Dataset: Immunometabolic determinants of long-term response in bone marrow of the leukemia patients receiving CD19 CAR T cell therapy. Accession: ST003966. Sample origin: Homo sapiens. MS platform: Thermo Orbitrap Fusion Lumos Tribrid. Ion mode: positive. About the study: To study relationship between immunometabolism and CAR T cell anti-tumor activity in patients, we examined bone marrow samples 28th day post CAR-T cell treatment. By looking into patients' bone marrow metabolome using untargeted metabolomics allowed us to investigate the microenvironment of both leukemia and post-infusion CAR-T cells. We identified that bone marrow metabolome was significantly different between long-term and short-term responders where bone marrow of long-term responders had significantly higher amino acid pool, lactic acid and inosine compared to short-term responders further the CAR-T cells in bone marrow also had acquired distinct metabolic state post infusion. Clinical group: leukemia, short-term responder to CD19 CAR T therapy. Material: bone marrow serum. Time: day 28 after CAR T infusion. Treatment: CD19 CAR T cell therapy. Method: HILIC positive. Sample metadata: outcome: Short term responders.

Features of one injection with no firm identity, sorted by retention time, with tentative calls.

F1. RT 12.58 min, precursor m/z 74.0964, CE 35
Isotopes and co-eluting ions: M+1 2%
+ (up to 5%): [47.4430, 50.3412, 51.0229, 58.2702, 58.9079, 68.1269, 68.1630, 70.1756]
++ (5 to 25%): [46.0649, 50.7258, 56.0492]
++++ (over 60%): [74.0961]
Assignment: The ion is C4H12N+.

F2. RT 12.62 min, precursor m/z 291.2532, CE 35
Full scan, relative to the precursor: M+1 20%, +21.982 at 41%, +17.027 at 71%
++ (5 to 25%): [96.0624, 99.8892, 102.8813, 111.0690, 115.0030, 129.0363, 133.0857, 151.0958 [C6H15O4+ (loss of C10H20)], 163.8072, 232.2649, 242.9299]
+++ (25 to 60%): [57.0696 [C4H9+], 71.0852 [C5H11+], 85.1008 [C6H13+]]
++++ (over 60%): [89.0594]
Assignment: [M+H]+ of C16H34O4; probably 2-[2-(2-decoxyethoxy)ethoxy]ethanol, CCCCCCCCCCOCCOCCOCCO or a near isomer. Class: Organooxygen compounds.
Ranked candidates for C16H34O4 [M+H]+: 2-[2-(2-decoxyethoxy)ethoxy]ethanol, CCCCCCCCCCOCCOCCOCCO: 0.71; 2-[2-[2-(8-methylnonoxy)ethoxy]ethoxy]ethanol, CC(C)CCCCCCCOCCOCCOCCO: 0.03; none of these: 0.26

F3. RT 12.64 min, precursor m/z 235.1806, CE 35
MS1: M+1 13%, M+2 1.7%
+ (up to 5%): [58.0649]
++++ (over 60%): [86.0961 [C5H12N+ (loss of C9H11NO)]]
Assignment: Likely formula C14H22N2O ([M+H]+, ion C14H23N2O+).

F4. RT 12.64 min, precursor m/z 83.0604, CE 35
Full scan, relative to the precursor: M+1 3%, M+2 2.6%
++ (5 to 25%): [83.0600 [precursor]]
++++ (over 60%): [42.0337 [C2H4N+ (loss of C2H3N)]]
Assignment: The ion is C4H7N2+. This scan alone may not settle the call.

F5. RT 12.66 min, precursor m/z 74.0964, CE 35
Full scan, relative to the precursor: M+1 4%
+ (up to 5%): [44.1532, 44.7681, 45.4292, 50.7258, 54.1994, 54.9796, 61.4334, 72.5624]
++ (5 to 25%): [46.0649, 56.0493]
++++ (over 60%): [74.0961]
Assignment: The ion is C4H12N+.

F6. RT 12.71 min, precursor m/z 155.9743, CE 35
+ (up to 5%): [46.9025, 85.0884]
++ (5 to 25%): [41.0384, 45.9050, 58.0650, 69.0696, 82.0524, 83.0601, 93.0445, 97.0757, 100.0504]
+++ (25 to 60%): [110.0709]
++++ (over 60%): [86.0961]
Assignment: No confident match or formula. The spectrum may be mixed.

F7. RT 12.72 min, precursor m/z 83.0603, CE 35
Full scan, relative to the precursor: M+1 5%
++ (5 to 25%): [83.0601 [precursor]]
++++ (over 60%): [42.0337 [C2H4N+ (loss of C2H3N)]]
Assignment: The ion is C4H7N2+.

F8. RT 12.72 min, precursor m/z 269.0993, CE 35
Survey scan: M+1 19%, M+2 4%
++ (5 to 25%): [48.9776, 53.9908, 55.0540 [C4H7+], 95.0855 [C7H11+ (loss of C10H6OS)], 101.0980, 109.1009, 185.0415 [C12H9S+ (loss of C5H8O)], 240.0600 [C15H12OS+•]]
+++ (25 to 60%): [213.0366 [C13H9OS+ (loss of C4H8)], 241.0674 [C15H13OS+ (loss of C2H4)]]
++++ (over 60%): [104.9919, 269.0990 [precursor]]
Assignment: The ion is C17H17OS+. Class: Benzothiophenes.
